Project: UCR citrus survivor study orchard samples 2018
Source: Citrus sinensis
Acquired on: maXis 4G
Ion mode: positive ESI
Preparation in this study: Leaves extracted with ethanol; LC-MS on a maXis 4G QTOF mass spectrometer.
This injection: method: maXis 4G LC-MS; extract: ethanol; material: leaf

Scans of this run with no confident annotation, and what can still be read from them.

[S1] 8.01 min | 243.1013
128.0635 10
131.0487 34 C9H7O+
145.0652 12 C10H9O+ (loss of C5H6O2)
159.0416 14
161.0600 8 C10H9O2+ (loss of C5H6O)
165.0675 7
167.0861 7
173.0594 8 C11H9O2+ (loss of C4H6O)
187.0409 18
189.0538 75 C11H9O3+ (loss of C4H6)
190.0603 16
201.0533 27 C12H9O3+ (loss of C3H6)
213.0513 8
243.1003 100 precursor
Interpretation: Composition C15H15O3+; not identified further. This scan alone may not settle the call.

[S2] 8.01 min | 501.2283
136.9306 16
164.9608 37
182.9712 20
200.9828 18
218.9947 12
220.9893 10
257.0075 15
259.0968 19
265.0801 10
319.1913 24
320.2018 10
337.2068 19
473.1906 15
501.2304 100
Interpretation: No formula scored well. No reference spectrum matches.

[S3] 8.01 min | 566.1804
229.0882 6 C17H11N+•
243.1671 6
271.0528 7
284.0536 13 C15H10NO5+
297.0568 6
308.0508 7 C14H12O8+•
310.1058 20 C18H16NO4+
324.0841 22 C18H14NO5+
338.1040 30
339.1070 7
345.2406 15
349.1443 5 C25H19NO+•
537.2579 5
566.1797 100 precursor
Interpretation: C33H28NO8+; most likely C33H27NO8 as [M+H]+. No structure assigned. This scan alone may not settle the call.

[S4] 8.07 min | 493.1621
123.0434 6 C7H7O2+
134.0589 10
140.0681 10
251.0654 6
261.2275 6
265.0844 60 C17H13O3+
266.0827 13
268.1725 8
293.0944 5 C22H13O+
317.1800 15
335.1965 5
386.1175 5
391.2227 4
493.1611 100 precursor
Interpretation: C29H26NaO6+; most likely C29H26O6 as [M+Na]+. No structure assigned. This scan alone may not settle the call.

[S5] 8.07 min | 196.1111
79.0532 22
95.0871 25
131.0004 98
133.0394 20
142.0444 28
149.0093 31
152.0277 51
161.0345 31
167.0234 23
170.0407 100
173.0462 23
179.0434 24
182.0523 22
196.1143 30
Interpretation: No formula scored well. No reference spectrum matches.

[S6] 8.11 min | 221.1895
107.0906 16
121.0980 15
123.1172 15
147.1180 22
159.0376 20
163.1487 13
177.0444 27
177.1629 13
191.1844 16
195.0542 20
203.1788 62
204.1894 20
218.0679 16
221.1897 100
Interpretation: Composition C15H25O+; not identified further.

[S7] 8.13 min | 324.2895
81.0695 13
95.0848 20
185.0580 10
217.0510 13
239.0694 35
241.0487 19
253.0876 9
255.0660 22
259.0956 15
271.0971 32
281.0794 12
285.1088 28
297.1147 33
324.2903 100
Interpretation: Composition C20H38NO2+; not identified further. This scan alone may not settle the call. Some main peaks are unassigned, so the spectrum may be mixed.

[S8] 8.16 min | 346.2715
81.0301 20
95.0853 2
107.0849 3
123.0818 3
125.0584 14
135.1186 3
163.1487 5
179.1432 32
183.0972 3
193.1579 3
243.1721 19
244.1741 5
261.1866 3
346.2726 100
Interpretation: Low-mass fragments fit 107.0849 C8H11+, 95.0853 C7H11+. No formula scored well. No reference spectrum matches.

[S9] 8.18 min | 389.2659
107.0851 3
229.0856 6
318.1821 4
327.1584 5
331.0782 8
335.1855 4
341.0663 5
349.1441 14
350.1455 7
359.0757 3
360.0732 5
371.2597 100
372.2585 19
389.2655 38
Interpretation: Ion formula probably C22H38NaO4+. This scan alone may not settle the call.

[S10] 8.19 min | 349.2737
95.0834 1
109.0636 1 C7H9O+
123.0793 11 C8H11O+
124.0818 1
149.1315 2 C11H17+
159.1176 2
179.1429 21 C12H19O+
180.1472 2
261.2259 2
275.1981 1
293.2107 7 C18H29O3+ (loss of C4H8)
294.2147 1
331.2655 2
349.2733 100 precursor
Interpretation: C22H37O3+; most likely C22H36O3 as [M+H]+. No structure assigned. This scan alone may not settle the call.
Ranked candidates for C22H36O3 [M+H]+: 12,15-Epoxy-13,14-dimethyleicosa-10,12,14-trienoic acid, CCCCCc1oc(C=CCCCCCCCCC(=O)O)c(C)c1C 0.45; 10-(4-octylfuran-3-yl)dec-8-enoic acid, CCCCCCCCc1cocc1CC=CCCCCCCC(=O)O 0.04; not listed 0.51

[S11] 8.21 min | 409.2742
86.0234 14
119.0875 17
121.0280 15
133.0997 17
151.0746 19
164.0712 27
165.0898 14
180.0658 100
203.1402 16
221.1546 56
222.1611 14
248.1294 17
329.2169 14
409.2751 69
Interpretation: Low-mass fragments fit 86.0234 C3H4NO2+. No formula scored well. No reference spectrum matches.

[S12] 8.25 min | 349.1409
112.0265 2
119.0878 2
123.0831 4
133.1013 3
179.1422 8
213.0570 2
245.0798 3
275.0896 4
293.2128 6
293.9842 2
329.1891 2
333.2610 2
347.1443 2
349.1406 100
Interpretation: Ion formula probably C20H22NaO4+. This scan alone may not settle the call.

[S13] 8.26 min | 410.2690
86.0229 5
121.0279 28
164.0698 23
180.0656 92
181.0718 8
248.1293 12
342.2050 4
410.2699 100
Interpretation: Ranked ion formulas (unconfirmed): C26H36NO3+ 0.82. Top candidate: [M+H]+ of C26H35NO3. Assuming C26H36NO3+: main product ions: 180.0656 C9H10NO3+, 164.0698 C9H10NO2+, 121.0279 C7H5O2+, 86.0229 C3H4NO2+. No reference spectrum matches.

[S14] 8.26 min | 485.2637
148.9961 4 C2H7NaO4P+
189.0534 10 C11H9O3+
203.0656 2
229.0821 2
243.1013 14 C15H15O3+
244.1086 6 C15H16O3+•
259.0957 3
283.1306 2 C11H24O6P+
337.2727 5 C21H37O3+
377.2707 3
378.2650 2
439.2203 2 C21H37NaO6P+ (loss of C2H6O)
483.3451 5
485.2643 100 precursor
Interpretation: [M+Na]+ of C23H43O7P; a weak lead is CCCCCC=CCC=CCCCCCCCC(=O)OCC(O)COP(=O)(O)OCC or something close to it. This scan alone may not settle the call.
Ranked candidates for C23H43O7P [M+Na]+: CCCCCC=CCC=CCCCCCCCC(=O)OCC(O)COP(=O)(O)OCC 0.62; not listed 0.38

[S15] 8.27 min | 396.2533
95.0850 8 C7H11+
121.0275 49 C7H5O2+
121.0643 100 C8H9O+
121.1000 9 C9H13+
122.0661 9
135.1172 8 C10H15+
138.0918 37 C8H12NO+
161.1322 12 C12H17+
163.1474 9 C12H19+
166.0505 66
175.1457 15
259.2064 26
328.1929 15
396.2549 40 precursor
Interpretation: C25H34NO3+; most likely C25H33NO3 as [M+H]+. No structure assigned.

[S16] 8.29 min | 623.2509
89.0594 5
133.0856 5
428.2013 4 C31H26NO+
461.1971 5
490.2079 5 C28H30N2O6+•
517.2245 5 C34H31NO4+•
529.2198 9
545.2168 14 C33H29N4O4+ (loss of C2H6O3)
573.2130 6 C34H29N4O5+ (loss of CH6O2)
577.2405 8 C34H33N4O5+ (loss of CH2O2)
605.2443 11
606.2432 6 C35H34N4O6+•
621.4069 6
623.2509 100 precursor
Interpretation: Ion formula probably C35H35N4O7+.
Ranked candidates for C35H34N4O7 [M+H]+: CCC1=C(C)c2cc3nc(cc4[nH]c(c5c6[nH]c(cc1n2)c(C)c6C(=O)OC5=O)C(CCC(=O)OC)C4C)C(C)=C3C=CC(=O)O 0.15; not listed 0.85

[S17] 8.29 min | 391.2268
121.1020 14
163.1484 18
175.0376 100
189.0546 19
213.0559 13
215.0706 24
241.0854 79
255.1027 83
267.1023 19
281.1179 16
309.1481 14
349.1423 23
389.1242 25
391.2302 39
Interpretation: No formula scored well. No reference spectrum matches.

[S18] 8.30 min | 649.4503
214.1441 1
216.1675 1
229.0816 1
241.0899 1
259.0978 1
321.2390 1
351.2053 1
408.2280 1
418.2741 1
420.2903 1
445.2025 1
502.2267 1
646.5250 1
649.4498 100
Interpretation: Ion formula probably C32H66NaO11+. Another ion of the same compound would help confirm this.

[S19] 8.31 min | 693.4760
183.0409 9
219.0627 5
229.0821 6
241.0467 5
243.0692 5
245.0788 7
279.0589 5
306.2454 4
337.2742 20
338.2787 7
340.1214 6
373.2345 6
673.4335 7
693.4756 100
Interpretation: Ion formula probably C34H70NaO12+. Another ion of the same compound would help confirm this.

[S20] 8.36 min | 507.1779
156.0816 2
198.1293 2
243.0582 1
251.0670 7 C14H12NaO3+
265.0843 12 C17H13O3+
266.1619 1
269.0797 3 C16H13O4+
279.0714 1
281.0768 16 C15H14NaO4+
282.0847 3 C15H15NaO4+•
288.0880 2
300.0926 2
485.1603 2
507.1787 100 precursor
Interpretation: Ion formula probably C30H28NaO6+. This scan alone may not settle the call.

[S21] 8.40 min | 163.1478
81.0689 21 C6H9+ (loss of C6H10)
84.0516 6
91.0556 5
93.0710 8
99.0422 6
107.0852 41 C8H11+ (loss of C4H8)
128.0257 8
131.0509 5
161.0360 8
163.1469 100 precursor
Interpretation: Composition C12H19+; not identified further. This scan alone may not settle the call.

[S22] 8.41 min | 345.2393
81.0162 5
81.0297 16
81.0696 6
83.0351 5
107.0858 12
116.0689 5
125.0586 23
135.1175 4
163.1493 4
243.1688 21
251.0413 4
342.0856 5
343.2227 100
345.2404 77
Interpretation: Composition C20H34NaO3+; not identified further. This scan alone may not settle the call.

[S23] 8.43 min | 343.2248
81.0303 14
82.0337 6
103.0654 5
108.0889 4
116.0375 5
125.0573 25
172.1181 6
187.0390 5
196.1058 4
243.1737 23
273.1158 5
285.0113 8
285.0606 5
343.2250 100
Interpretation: Ion formula probably C20H32NaO3+.

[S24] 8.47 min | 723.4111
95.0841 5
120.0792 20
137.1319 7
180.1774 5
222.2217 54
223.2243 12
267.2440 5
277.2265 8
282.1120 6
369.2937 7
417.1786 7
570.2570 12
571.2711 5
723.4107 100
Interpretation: Low-mass fragments fit 137.1319 C10H17+. No formula scored well. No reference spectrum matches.

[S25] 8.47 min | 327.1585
183.0811 5
211.0715 5
213.0571 6
239.0698 29 C15H11O3+ (loss of C5H12O)
241.0480 12 C14H9O4+ (loss of C6H14)
253.0865 8
255.0635 6 C15H11O4+ (loss of C5H12)
259.0949 8 C15H15O4+ (loss of C5H8)
271.0966 21 C16H15O4+ (loss of C4H8)
272.1008 5
285.1096 19
286.1134 7
297.1104 22 C18H17O4+ (loss of C2H6)
327.1591 100 precursor
Interpretation: C20H23O4+; most likely C20H22O4 as [M+H]+. No structure assigned. This scan alone may not settle the call.
Ranked candidates for C20H22O4 [M+H]+: CC=CCc1c(C=Cc2ccc(O)c(OC)c2)cc(O)cc1OC 0.06; C=CCc1cc(OC)c(O)c(-c2cc(CC=C)c(O)c(OC)c2)c1 0.05; COc1cc(C=Cc2cc(O)c(CC=C(C)C)c(O)c2)ccc1O 0.04; C=CCc1cc(O)c(-c2c(O)cc(CC=C)cc2OC)c(OC)c1 0.03; not listed 0.82

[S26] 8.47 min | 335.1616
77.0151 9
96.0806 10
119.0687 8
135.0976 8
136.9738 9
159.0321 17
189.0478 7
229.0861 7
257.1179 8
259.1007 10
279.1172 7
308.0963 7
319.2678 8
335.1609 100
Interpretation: Composition C20H24NaO3+; not identified further. Another ion of the same compound would help confirm this.

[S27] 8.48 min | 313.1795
84.9585 10
133.0681 9
161.0596 14 C10H9O2+
173.0508 9
189.0538 100 C11H9O3+
190.0513 10
201.0538 30 C12H9O3+
205.0779 9
215.0687 35 C13H11O3+ (loss of C7H14)
228.0807 10
257.0824 10
257.1184 63
271.0988 12
313.1792 84 precursor
Interpretation: C20H25O3+; most likely C20H24O3 as [M+H]+. No structure assigned.
Ranked candidates for C20H24O3 [M+H]+: CC(C)=CCCC(C)=CCc1c(O)c2c(C)cccc2oc1=O 0.04; 7-hydroxy-2-methyl-6,8-bis(3-methylbut-2-enyl)chromen-4-one, CC(C)=CCc1cc2c(=O)cc(C)oc2c(CC=C(C)C)c1O 0.04; 7-methoxy-3,6-bis(3-methylbut-2-enyl)chromen-2-one, COc1cc2oc(=O)c(CC=C(C)C)cc2cc1CC=C(C)C (in silico) 0.04; not listed 0.88

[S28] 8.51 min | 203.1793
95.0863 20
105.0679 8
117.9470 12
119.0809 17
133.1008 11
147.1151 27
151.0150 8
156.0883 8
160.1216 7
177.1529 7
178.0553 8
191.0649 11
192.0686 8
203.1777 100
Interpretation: Ion formula probably C15H23+.

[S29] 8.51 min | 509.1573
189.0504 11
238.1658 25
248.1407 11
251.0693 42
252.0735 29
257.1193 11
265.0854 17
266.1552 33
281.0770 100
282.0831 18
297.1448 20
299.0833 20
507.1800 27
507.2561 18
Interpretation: Ion formula probably C26H30KO8+. This scan alone may not settle the call.
